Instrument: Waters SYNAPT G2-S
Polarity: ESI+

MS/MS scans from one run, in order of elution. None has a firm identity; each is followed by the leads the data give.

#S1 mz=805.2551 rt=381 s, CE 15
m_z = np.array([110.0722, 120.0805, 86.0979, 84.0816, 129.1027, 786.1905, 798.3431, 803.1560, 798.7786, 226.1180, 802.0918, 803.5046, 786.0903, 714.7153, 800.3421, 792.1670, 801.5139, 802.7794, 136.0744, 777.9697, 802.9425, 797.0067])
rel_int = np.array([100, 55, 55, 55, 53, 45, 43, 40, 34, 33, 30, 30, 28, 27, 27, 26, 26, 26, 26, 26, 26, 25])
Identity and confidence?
No formula scored well. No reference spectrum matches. The spectrum may be mixed.

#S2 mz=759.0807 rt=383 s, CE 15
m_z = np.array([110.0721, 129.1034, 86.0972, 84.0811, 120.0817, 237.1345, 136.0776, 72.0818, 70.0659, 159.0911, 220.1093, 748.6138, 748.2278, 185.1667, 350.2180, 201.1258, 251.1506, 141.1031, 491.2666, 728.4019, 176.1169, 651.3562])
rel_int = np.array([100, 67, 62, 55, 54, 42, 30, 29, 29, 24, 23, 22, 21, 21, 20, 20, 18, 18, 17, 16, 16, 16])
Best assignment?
No formula scored well. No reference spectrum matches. The spectrum may be mixed.

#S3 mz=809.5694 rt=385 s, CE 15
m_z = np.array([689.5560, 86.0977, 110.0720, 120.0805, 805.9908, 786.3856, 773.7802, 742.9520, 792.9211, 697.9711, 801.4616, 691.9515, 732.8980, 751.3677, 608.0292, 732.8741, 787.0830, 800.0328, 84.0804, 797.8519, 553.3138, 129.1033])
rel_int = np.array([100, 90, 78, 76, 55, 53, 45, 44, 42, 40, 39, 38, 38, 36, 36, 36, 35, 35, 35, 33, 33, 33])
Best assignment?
No formula scored well. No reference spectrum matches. The spectrum may be mixed.

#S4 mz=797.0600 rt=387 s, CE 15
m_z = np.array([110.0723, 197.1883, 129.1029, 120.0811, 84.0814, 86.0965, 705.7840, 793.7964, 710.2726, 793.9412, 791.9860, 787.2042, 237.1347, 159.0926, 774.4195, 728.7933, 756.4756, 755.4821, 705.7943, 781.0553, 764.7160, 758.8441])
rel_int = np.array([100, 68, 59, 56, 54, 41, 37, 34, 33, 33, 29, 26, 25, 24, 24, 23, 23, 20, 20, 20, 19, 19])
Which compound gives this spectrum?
No formula scored well. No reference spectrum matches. The spectrum may be mixed.

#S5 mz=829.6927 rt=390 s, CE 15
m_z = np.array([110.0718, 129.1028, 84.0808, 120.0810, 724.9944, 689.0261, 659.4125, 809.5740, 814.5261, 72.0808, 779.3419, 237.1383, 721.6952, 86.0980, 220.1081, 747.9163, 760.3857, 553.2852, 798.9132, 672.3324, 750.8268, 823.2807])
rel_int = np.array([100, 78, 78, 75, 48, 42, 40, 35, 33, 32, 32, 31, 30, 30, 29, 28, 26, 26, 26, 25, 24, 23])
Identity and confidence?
No formula scored well. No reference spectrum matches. The spectrum may be mixed.

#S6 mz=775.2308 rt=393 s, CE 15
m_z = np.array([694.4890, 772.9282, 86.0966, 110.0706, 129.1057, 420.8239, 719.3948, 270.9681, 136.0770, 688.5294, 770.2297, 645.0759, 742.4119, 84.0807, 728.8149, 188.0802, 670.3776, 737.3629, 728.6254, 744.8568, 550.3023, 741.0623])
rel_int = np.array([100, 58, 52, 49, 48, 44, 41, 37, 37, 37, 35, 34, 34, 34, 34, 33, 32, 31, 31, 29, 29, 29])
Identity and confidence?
No formula scored well. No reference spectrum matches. The spectrum may be mixed.

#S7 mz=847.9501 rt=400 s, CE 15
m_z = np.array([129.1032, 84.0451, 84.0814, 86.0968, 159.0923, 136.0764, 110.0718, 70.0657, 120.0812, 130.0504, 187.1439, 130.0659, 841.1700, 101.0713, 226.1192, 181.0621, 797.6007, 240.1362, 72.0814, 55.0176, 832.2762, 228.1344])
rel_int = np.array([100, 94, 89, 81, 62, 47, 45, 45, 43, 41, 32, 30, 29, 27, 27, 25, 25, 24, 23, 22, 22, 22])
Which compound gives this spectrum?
Likely multiply charged ion. Another ion of the same compound would help confirm this. The spectrum may be mixed.

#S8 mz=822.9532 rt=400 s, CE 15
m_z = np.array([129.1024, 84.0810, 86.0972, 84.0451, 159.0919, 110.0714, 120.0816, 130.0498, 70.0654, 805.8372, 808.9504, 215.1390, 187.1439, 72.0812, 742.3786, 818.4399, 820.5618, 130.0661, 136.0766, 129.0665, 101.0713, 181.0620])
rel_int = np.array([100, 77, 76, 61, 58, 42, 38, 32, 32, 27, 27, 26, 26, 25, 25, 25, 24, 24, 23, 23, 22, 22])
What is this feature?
No formula scored well. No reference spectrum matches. The spectrum may be mixed.

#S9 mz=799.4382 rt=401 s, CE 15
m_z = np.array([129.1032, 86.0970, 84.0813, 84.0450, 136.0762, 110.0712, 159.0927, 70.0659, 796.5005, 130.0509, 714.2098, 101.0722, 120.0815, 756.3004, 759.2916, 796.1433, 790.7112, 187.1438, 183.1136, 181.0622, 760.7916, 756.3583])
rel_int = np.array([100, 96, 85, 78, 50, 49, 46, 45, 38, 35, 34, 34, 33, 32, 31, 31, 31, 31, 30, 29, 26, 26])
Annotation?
No formula scored well. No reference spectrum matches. The spectrum may be mixed.

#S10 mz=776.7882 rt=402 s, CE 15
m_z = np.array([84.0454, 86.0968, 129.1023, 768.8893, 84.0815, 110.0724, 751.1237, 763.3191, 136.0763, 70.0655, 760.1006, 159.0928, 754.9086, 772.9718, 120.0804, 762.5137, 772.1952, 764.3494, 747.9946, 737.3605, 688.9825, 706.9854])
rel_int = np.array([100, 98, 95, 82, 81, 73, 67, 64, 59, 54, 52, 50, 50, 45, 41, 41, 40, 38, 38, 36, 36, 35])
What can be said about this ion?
No formula scored well. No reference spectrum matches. The spectrum may be mixed.

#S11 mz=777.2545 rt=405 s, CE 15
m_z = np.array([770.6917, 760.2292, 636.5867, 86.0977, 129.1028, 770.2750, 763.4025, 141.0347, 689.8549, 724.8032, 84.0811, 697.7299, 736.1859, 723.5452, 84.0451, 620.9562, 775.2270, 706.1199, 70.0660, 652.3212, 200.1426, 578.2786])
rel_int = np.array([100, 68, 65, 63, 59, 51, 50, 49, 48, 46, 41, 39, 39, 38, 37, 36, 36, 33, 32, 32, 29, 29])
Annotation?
Mass differences fit NH3 to 760.2292. No formula scored well. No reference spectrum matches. The spectrum may be mixed.

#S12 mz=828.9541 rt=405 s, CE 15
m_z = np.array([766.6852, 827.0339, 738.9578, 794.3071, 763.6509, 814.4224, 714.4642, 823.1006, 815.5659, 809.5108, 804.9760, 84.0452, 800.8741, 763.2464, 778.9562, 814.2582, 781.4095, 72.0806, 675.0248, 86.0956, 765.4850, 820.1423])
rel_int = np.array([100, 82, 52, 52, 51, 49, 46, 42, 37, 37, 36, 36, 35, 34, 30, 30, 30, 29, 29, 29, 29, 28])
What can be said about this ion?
No formula scored well. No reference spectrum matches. The spectrum may be mixed.

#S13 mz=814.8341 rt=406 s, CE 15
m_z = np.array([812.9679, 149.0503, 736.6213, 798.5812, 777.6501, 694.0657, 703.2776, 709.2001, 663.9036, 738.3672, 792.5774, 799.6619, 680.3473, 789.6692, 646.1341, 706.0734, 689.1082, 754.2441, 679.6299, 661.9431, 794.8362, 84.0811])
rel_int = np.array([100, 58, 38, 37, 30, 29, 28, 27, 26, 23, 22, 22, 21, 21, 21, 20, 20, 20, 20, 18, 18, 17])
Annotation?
No formula scored well. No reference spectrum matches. The spectrum may be mixed.

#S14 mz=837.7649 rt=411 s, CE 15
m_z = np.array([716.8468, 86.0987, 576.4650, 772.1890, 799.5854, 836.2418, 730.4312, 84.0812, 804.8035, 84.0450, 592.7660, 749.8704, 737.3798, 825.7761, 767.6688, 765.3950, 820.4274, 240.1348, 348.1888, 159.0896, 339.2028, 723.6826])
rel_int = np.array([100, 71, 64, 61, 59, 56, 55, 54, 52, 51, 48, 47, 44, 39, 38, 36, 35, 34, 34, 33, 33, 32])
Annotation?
No formula scored well. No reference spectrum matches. The spectrum may be mixed.

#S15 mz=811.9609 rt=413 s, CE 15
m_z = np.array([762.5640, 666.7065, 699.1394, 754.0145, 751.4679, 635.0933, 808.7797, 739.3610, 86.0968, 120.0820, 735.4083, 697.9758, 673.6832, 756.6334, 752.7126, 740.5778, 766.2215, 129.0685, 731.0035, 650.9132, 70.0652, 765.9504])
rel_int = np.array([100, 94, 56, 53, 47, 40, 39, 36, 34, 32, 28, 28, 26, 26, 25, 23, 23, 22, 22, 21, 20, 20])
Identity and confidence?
No formula scored well. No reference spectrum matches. The spectrum may be mixed.

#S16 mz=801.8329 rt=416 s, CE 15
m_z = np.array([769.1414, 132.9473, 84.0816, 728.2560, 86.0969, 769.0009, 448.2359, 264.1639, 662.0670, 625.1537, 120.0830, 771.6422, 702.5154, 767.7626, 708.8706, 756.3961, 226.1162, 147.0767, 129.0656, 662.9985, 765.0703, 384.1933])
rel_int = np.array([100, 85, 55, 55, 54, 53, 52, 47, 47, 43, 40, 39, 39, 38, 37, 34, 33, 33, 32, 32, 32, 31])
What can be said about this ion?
No formula scored well. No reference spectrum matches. The spectrum may be mixed.

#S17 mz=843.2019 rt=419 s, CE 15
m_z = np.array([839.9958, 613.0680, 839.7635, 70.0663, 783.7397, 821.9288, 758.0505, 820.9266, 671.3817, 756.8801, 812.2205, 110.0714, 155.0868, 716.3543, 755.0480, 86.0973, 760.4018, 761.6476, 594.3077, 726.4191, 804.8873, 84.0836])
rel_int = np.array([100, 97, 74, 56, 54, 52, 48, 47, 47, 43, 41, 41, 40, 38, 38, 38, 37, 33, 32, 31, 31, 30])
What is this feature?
No formula scored well. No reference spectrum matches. The spectrum may be mixed.

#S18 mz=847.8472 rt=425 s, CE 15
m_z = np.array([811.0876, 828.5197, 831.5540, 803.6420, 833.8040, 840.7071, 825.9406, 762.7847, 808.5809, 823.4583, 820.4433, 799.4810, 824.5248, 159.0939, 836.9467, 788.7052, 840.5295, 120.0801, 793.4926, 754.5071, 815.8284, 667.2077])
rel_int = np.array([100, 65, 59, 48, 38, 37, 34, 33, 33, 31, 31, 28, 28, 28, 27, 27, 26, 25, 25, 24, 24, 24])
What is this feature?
No formula scored well. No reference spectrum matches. The spectrum may be mixed.

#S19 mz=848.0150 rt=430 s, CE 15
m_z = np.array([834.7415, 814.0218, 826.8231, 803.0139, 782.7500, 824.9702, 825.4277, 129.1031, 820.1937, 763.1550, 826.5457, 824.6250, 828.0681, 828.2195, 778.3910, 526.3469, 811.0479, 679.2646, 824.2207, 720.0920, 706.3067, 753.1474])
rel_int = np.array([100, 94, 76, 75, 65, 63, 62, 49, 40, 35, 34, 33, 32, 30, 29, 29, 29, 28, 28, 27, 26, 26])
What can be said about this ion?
No formula scored well. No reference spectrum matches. The spectrum may be mixed.

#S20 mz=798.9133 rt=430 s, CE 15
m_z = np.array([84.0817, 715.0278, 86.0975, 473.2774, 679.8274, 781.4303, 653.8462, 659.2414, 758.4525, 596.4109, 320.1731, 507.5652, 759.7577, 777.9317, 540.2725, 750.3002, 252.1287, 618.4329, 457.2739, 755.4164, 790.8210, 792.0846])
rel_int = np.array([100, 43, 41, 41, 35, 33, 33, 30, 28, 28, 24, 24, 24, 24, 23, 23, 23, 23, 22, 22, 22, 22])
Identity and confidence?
No formula scored well. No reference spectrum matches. The spectrum may be mixed.

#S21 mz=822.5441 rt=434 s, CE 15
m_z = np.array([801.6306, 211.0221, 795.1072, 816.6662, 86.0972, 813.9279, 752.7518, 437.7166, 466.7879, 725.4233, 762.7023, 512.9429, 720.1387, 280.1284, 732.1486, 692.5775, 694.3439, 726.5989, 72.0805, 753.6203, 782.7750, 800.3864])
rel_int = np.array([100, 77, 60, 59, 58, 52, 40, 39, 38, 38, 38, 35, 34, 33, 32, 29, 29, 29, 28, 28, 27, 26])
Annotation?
No formula scored well. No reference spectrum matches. The spectrum may be mixed.

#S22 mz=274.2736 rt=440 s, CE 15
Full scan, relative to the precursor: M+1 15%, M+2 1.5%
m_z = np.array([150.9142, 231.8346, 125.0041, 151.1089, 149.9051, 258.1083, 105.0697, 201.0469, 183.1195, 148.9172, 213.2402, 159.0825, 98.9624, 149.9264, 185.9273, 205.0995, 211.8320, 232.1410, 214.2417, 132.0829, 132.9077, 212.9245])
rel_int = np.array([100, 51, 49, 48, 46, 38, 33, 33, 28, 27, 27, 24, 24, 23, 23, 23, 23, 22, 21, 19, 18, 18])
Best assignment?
Tentative composition C16H36NO2+. Some main peaks are unassigned, so the spectrum may be mixed.
